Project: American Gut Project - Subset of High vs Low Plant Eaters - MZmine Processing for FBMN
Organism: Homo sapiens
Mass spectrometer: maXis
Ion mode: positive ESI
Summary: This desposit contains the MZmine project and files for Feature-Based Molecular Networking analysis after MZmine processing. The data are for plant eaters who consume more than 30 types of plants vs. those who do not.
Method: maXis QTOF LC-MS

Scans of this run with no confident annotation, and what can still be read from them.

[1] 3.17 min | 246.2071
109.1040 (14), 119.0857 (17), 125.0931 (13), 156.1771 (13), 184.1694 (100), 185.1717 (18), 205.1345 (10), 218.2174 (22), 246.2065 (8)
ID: Tentative formulas, best first: C13H28NO3+ 0.23.

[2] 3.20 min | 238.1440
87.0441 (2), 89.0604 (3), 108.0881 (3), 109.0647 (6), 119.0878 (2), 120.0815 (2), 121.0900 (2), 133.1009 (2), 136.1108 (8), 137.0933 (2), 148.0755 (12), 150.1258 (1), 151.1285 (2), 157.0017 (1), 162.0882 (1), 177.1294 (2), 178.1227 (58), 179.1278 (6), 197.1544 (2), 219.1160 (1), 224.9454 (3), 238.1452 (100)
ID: Tentative formulas, best first: C13H20NO3+ 0.27. Mass differences fit C2H4O2 to 178.1227. Fragments with one fitting formula: 109.0647 C7H9O+.

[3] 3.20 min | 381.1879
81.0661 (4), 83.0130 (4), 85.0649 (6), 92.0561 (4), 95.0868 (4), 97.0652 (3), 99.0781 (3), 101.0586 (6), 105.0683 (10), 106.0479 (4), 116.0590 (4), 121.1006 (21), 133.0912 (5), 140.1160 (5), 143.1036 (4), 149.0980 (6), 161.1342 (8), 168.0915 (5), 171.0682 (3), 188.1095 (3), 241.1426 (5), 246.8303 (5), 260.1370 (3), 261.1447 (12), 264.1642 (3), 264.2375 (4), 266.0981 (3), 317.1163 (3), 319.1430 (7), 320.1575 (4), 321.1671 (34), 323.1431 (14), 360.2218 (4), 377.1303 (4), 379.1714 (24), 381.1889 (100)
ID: Ion formula probably C18H30NaO7+.

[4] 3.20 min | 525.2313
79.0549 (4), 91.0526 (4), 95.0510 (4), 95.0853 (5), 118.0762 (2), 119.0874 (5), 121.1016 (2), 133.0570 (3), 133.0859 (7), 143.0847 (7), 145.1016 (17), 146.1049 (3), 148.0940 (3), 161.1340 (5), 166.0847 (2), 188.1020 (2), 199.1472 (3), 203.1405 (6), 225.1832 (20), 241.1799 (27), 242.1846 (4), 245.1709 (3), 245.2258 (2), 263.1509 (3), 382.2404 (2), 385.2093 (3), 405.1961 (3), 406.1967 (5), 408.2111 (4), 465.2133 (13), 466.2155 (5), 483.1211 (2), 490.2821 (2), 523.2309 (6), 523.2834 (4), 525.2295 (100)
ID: Ion formula probably C24H38NaO11+.
Peak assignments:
79.0549 C6H7+
95.0853 C7H11+
121.1016 C9H13+
133.0859 C6H13O3+
143.0847 C11H11+
145.1016 C11H13+
199.1472 C15H19+
203.1405 C12H20NaO+
225.1832 C12H26NaO2+
241.1799 C14H25O3+
245.2258 C18H29+
408.2111 C20H33NaO7+•
465.2133 C24H33O9+ loss of H5NaO2
525.2295 precursor

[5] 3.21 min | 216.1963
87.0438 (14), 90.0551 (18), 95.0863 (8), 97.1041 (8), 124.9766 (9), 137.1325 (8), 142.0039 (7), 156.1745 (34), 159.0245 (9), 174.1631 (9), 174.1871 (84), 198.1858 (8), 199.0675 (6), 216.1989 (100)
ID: Mass differences fit H2O to 198.1858, C2H4O2 to 156.1745. Fragments with one fitting formula: 156.1745 C10H22N+, 90.0551 C3H8NO2+, 87.0438 C4H7O2+.

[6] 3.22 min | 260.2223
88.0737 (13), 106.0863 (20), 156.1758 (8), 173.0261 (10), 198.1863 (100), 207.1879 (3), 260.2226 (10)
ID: Ion formula probably C14H30NO3+. A better scan would help confirm this.

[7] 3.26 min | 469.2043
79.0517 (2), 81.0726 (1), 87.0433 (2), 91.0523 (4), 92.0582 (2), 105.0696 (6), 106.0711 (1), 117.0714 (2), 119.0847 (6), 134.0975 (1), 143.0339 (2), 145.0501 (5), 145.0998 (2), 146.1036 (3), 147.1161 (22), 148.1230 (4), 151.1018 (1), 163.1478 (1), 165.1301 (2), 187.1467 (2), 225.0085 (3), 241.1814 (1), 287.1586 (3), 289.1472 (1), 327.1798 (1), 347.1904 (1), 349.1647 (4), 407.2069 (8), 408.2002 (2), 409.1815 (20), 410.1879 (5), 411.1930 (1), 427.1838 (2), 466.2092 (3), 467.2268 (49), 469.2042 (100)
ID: Ion formula probably C21H34NaO10+. This ion alone may not settle the call.

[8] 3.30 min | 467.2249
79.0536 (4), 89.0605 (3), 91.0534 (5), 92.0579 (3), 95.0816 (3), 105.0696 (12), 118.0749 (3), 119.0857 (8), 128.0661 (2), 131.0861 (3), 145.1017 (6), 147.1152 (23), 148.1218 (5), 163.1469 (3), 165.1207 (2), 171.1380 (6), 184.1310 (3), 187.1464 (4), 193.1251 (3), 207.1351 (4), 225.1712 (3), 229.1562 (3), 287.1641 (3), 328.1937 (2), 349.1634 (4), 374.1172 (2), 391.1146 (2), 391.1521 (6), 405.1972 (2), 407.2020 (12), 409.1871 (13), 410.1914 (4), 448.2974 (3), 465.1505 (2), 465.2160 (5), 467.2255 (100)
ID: Ion formula probably C22H36NaO9+. A better scan would help confirm this.

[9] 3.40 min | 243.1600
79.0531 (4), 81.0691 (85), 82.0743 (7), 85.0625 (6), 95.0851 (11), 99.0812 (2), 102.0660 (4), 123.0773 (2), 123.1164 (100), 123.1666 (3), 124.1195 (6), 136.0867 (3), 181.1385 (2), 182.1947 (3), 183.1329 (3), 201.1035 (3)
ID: C13H23O4+; most likely C13H22O4 as [M+H]+. No structure assigned. A better scan would help confirm this.
Peak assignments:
81.0691 C6H9+
95.0851 C7H11+
123.1164 C9H15+

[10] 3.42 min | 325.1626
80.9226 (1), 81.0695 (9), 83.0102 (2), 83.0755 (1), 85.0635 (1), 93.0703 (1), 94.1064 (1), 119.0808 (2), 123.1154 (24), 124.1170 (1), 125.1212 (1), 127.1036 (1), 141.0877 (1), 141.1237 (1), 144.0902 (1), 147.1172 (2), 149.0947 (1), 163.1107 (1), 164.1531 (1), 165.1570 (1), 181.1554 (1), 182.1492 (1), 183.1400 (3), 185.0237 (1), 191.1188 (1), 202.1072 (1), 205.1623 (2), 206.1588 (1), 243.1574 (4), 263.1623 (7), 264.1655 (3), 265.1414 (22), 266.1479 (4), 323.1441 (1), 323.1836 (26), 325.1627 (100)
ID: C15H26NaO6+; most likely C15H26O6 as [M+Na]+. No structure assigned.

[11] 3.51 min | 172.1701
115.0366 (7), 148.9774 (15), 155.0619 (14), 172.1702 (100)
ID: Ion formula probably C10H22NO+.

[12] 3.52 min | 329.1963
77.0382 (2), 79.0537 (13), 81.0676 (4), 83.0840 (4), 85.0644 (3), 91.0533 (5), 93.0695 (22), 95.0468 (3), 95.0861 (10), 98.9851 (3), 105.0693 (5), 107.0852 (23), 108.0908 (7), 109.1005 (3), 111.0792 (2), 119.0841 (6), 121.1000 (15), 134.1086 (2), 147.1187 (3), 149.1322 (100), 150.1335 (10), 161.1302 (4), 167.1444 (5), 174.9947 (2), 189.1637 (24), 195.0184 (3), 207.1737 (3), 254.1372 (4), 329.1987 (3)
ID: C17H29O6+; most likely C17H28O6 as [M+H]+. No structure assigned. Likely class: Carboxylic acids and derivatives.
Peak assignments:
79.0537 C6H7+
91.0533 C7H7+
93.0695 C7H9+
95.0861 C7H11+
105.0693 C8H9+
107.0852 C8H11+
121.1000 C9H13+
149.1322 C11H17+
189.1637 C14H21+
329.1987 precursor

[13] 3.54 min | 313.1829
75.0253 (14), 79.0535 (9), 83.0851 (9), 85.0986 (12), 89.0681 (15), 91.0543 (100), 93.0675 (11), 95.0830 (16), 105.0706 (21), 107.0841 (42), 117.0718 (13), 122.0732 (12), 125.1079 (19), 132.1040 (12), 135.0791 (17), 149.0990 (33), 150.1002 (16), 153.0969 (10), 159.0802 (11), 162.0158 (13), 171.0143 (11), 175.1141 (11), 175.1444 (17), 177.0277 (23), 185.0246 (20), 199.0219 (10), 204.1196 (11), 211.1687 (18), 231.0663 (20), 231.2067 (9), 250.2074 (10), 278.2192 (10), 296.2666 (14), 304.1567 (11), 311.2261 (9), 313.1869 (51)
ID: Fragments with one fitting formula: 91.0543 C7H7+, 83.0851 C6H11+, 79.0535 C6H7+. Possible markers: 91.0543 (benzyl or tropylium).

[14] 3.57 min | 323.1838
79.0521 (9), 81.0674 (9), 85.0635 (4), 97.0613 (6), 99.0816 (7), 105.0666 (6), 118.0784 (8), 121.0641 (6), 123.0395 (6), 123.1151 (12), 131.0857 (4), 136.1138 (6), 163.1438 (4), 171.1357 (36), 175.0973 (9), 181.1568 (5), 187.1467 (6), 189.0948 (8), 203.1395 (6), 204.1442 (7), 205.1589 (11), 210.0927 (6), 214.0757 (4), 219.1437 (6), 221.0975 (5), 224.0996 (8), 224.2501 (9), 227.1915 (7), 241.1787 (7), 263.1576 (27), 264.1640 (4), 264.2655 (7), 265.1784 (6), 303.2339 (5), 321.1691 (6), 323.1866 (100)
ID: Fragments with one fitting formula: 163.1438 C7H19N2O2+, 131.0857 C10H11+.

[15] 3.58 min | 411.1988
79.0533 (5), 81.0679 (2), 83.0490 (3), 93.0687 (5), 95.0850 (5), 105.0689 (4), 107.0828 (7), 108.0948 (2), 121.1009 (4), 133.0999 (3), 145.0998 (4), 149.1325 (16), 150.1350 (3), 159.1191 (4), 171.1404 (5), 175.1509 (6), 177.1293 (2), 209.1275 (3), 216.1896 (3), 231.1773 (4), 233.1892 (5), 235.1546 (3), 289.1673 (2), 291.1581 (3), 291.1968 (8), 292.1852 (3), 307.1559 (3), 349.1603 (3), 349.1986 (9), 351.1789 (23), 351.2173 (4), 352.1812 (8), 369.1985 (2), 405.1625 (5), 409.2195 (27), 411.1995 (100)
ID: Ion formula probably C19H32NaO8+.

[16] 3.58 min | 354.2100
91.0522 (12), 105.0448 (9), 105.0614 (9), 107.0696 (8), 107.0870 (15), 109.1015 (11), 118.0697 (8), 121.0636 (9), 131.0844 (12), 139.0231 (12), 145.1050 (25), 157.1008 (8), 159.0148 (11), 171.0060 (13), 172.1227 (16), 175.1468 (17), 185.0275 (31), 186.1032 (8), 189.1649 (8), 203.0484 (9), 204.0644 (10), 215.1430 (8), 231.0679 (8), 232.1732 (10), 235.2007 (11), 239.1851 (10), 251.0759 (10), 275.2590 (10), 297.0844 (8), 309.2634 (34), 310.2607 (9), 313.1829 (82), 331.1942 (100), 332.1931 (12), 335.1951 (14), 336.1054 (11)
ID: Fragments with one fitting formula: 109.1015 C8H13+, 107.0696 C4H11O3+, 105.0448 C6H5N2+.
